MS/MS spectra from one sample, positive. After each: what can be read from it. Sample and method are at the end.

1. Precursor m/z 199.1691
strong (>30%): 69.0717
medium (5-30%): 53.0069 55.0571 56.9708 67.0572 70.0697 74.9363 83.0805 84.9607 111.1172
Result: Best ion formula, uncertain: C12H23O2+. The call may need more than this one scan. Much of the strong signal is not assigned to this ion. Observed at 26.5 min.

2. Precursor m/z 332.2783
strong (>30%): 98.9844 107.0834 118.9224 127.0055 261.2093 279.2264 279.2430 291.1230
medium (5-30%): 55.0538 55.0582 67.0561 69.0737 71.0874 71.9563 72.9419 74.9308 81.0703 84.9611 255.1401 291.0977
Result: Fragments with one fitting formula: 81.0703 C6H9+, 55.0538 C4H7+. No formula scored well. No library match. Observed at 26.6 min.

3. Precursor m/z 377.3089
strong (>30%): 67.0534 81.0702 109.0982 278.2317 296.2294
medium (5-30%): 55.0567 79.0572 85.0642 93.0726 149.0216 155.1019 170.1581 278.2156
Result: Best ion formula, uncertain: C20H42NO5+. The selected precursor is its M+1 isotope peak. Observed at 26.7 min.

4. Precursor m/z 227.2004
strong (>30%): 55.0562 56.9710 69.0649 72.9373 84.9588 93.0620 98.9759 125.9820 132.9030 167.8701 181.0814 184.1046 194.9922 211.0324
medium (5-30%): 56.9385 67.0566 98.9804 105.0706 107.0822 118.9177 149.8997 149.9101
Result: Best ion formula, uncertain: C14H27O2+. Much of the strong signal is not assigned to this ion. Observed at 26.7 min.

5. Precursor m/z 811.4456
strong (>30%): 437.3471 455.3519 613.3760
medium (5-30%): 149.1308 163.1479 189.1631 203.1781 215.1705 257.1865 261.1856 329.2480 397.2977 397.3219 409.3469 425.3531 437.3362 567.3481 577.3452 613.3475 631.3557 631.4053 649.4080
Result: Tentatively Ilexoside xlviii, CC1(C)CCC2(C(=O)OC3OC(CO)C(O)C(O)C3O)CCC3(C)C(=CCC4C5(C)CCC(OC6OC(C(=O)O)C(O)C(O)C6O)C(C)(CO)C5CCC43C)C2C1 or a related isomer (C42H66O15, [M+H]+). Observed at 26.7 min.
Structure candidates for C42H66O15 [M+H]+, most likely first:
- 0.19 Ilexoside xlviii, CC1(C)CCC2(C(=O)OC3OC(CO)C(O)C(O)C3O)CCC3(C)C(=CCC4C5(C)CCC(OC6OC(C(=O)O)C(O)C(O)C6O)C(C)(CO)C5CCC43C)C2C1
- 0.17 Cynarasaponin C, CC1CCC2(C(=O)OC3OC(CO)C(O)C(O)C3O)CCC3(C)C(=CCC4C5(C)CCC(OC6OC(C(=O)O)C(O)C(O)C6O)C(C)(CO)C5CCC43C)C2C1C
- 0.04 Ilekudinoside B, CC1CCC2(C(=O)OC3OC(CO)C(O)C(O)C3O)CCC3(C)C(=CCC4C5(C)CCC(OC6OC(C(=O)O)C(O)C(O)C6O)C(C)(C)C5CCC43C)C2C1(C)O
- 0.60 not listed
Annotated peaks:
- 649.4080 C40H57O7+
- 631.4053 C33H59O11+
- 631.3557 C28H55O15+
- 613.3475 C28H53O14+
- 577.3452 C25H53O14+
- 455.3519 C30H47O3+
- 437.3471 C23H49O7+
- 409.3469 C29H45O+
- 397.2977 C23H41O5+
- 329.2480 C22H33O2+
- 261.1856 C17H25O2+
- 189.1631 C14H21+
- 163.1479 C12H19+

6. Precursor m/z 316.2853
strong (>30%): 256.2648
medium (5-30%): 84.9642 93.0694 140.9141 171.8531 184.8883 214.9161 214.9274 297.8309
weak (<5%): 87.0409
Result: Best ion formula, uncertain: C18H38NO3+. Observed at 26.8 min.
Annotated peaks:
- 256.2648 C16H34NO+ (C2H4O2 lost)
- 93.0694 C7H9+

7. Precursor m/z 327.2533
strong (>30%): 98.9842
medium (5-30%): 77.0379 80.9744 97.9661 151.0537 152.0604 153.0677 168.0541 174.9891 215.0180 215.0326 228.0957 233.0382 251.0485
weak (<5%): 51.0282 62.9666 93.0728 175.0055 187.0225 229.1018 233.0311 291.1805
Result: Best ion formula, uncertain: C19H35O4+. The call may need more than this one scan. Much of the strong signal is not assigned to this ion. Observed at 26.8 min.

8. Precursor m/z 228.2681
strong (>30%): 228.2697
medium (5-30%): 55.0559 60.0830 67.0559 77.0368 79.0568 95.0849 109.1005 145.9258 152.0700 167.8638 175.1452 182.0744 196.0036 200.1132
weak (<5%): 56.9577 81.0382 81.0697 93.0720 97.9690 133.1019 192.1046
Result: Best ion formula, uncertain: C15H34N+. Observed at 26.8 min.

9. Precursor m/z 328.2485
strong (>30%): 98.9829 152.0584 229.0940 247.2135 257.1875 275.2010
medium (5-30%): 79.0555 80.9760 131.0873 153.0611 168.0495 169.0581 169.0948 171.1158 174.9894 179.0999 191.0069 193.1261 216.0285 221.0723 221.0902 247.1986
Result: Best ion formula, uncertain: C18H34NO4+. Much of the strong signal is not assigned to this ion. Observed at 26.9 min.

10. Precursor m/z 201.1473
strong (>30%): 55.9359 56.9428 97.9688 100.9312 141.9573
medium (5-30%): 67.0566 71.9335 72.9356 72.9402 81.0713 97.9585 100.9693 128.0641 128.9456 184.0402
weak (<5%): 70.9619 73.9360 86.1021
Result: Likely inorganic or metal-containing ion. Observed at 26.9 min.

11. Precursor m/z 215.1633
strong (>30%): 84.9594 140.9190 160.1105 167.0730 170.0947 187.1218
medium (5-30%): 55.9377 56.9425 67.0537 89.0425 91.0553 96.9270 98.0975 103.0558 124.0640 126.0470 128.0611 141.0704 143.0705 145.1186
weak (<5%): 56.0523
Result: Fragments with one fitting formula: 67.0537 C5H7+. No formula scored well. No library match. Observed at 26.9 min.

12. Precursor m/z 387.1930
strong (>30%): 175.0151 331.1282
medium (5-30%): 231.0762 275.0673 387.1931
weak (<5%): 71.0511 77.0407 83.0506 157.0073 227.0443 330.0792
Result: Best ion formula, uncertain: C21H27N2O5+. Observed at 26.9 min.
Annotated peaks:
- 387.1931 precursor
- 331.1282 C17H19N2O5+ (C4H8 lost)
- 275.0673 C13H11N2O5+
- 231.0762 C12H11N2O3+
- 227.0443 C12H7N2O3+

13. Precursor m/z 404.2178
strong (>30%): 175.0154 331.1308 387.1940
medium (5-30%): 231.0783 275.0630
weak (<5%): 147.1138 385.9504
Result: Likely metal adduct ion. Observed at 26.9 min.

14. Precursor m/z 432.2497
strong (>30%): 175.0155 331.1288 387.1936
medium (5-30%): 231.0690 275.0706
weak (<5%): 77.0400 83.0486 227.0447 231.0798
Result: Neutral losses: C2H7N to 387.1936. Ranked ion formulas (unconfirmed): C21H39NO6P+, score 0.24. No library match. Observed at 26.9 min.

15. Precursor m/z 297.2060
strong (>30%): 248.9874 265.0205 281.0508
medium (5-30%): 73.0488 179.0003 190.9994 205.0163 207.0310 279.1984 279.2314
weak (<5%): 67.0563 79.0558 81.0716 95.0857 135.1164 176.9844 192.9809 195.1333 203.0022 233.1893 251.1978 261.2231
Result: Likely siloxane background ion. Observed at 27.1 min.

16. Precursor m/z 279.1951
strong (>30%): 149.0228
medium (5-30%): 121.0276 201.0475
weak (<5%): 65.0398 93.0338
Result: Ion C17H27O3+, likely [M+H]+ of C17H26O3; structure open. Observed at 27.1 min.

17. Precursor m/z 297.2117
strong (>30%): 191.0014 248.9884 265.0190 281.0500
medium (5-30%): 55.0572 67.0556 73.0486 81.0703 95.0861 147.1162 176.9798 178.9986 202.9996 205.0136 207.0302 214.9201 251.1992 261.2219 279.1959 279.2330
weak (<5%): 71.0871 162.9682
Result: Fragments with one fitting formula: 95.0861 C7H11+, 81.0703 C6H9+. No formula scored well. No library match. Observed at 27.1 min.

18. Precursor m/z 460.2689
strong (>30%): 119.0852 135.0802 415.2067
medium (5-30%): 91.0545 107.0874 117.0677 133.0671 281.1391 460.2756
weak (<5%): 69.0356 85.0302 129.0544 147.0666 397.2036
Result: Fragments with one fitting formula: 119.0852 C9H11+, 91.0545 C7H7+. No formula scored well. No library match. Observed at 27.1 min.

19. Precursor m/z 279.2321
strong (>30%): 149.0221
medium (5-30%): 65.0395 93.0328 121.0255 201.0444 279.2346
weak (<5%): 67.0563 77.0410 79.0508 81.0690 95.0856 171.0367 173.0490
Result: Best ion formula, uncertain: C18H31O2+. This ion alone may not settle the call. Much of the strong signal is not assigned to this ion. Observed at 27.1 min.

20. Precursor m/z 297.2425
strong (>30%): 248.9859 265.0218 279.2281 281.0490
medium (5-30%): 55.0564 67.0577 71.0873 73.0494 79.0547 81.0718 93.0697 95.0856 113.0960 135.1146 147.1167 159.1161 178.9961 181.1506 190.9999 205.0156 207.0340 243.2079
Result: Best ion formula, uncertain: C18H33O3+. Much of the strong signal is not assigned to this ion. Observed at 27.1 min.

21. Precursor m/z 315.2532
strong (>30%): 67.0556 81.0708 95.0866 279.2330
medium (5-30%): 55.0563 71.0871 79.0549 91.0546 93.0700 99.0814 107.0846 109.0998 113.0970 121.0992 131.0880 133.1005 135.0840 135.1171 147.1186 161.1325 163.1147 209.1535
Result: Ion C18H35O4+, likely [M+H]+ of C18H34O4; structure open. Likely class: Fatty Acyls. Observed at 27.1 min.
Annotated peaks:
- 279.2330 C18H31O2+ (2 H2O lost)
- 161.1325 C12H17+
- 135.1171 C10H15+
- 133.1005 C10H13+
- 113.0970 C7H13O+
- 107.0846 C8H11+
- 99.0814 C6H11O+
- 95.0866 C7H11+
- 93.0700 C7H9+
- 91.0546 C7H7+
- 81.0708 C6H9+
- 79.0549 C6H7+

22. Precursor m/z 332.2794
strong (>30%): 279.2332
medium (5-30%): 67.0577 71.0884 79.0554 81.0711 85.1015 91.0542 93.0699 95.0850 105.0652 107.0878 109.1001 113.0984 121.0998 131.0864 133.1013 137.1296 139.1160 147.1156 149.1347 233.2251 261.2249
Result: Ion C18H38NO4+, likely [M+NH4]+ of C18H34O4; structure open. Observed at 27.1 min.
Annotated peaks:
- 279.2332 C18H31O2+ (2 H2O + NH3 lost)
- 233.2251 C17H29+ (CH9NO4 lost)
- 133.1013 C10H13+
- 131.0864 C10H11+
- 95.0850 C7H11+
- 93.0699 C7H9+
- 91.0542 C7H7+
- 85.1015 C6H13+
- 81.0711 C6H9+
- 79.0554 C6H7+

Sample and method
Source given for the study: vinegar
Acquired on: Agilent 5977B,  TripleTOF5600
Sample metadata: material: commercial vinegar
Study: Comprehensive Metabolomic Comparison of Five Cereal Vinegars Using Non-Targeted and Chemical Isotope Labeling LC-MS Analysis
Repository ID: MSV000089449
